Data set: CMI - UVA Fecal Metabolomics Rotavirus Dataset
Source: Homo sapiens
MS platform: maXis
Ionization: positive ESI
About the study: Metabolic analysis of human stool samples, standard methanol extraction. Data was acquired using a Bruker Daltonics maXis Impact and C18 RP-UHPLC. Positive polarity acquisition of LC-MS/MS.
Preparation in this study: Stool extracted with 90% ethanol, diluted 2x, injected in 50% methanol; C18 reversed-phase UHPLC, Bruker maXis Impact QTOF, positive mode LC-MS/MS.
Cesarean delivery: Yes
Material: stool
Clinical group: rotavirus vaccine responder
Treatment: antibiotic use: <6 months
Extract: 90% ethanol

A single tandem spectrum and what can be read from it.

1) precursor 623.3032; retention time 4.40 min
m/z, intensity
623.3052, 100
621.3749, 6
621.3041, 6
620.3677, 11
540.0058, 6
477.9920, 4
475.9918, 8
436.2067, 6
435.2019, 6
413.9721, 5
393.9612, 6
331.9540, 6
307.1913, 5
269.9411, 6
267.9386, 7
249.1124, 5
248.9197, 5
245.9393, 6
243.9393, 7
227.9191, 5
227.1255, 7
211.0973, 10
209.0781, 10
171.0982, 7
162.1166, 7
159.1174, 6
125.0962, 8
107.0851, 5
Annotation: Best ion formula, uncertain: C39H43O7+. This spectrum alone may not be enough to confirm it.
